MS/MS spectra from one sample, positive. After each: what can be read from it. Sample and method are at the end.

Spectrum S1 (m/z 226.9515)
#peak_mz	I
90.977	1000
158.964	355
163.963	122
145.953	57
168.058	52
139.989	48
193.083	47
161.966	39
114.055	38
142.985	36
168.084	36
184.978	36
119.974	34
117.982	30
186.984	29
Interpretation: Reads as inorganic or metal-containing ion. tR 9.1 min.

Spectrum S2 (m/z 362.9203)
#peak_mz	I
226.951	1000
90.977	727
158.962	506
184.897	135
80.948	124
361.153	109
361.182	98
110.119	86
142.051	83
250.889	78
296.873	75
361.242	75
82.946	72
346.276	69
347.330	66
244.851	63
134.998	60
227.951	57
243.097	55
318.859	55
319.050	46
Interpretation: Reads as inorganic or metal-containing ion. tR 9.2 min.

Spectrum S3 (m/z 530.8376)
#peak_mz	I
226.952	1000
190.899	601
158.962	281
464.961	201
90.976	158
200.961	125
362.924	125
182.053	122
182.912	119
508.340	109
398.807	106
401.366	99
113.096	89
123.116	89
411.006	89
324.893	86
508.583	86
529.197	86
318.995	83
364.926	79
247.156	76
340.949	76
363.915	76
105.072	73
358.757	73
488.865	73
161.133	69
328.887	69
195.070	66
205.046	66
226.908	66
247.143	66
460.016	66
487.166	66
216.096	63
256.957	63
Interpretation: Reads as inorganic or metal-containing ion. This scan alone may not settle the call. tR 9.3 min.

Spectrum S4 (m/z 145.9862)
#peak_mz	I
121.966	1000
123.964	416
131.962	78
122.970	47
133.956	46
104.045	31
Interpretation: Reads as inorganic or metal-containing ion. tR 9.3 min.

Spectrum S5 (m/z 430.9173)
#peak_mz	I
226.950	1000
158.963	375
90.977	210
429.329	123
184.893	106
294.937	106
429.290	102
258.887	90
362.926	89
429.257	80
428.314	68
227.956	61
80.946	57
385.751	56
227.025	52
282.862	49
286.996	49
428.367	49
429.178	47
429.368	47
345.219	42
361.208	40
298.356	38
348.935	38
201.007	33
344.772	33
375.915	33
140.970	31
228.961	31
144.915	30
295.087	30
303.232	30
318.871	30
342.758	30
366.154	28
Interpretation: Reads as inorganic or metal-containing ion. tR 9.3 min.

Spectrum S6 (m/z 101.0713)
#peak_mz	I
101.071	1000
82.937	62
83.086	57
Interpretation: Ion formula probably C4H9N2O+. This scan alone may not settle the call. tR 9.4 min.

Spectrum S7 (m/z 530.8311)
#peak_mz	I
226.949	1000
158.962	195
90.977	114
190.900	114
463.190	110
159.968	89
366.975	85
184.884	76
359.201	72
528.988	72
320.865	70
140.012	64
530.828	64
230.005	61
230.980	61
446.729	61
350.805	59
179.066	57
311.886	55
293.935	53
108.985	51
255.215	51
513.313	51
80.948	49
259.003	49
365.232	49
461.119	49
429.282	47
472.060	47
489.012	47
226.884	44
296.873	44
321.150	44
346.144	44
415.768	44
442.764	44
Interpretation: Reads as inorganic or metal-containing ion. tR 9.4 min.

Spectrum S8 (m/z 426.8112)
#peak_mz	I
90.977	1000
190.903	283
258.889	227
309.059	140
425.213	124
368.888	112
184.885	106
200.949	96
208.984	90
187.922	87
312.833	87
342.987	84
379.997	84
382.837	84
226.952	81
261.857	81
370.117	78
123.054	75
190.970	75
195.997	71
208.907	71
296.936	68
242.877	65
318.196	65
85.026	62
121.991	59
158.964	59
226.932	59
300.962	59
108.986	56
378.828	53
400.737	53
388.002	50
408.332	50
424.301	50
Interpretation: Reads as inorganic or metal-containing ion. tR 9.4 min.

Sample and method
Source: Homo sapiens
Instrument: impact
Time: day 24
Method: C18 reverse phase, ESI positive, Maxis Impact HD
Clinical group: healthy
Material: feces
Extract: ethanol-water (9:1)
Study: Malawi Legume Study
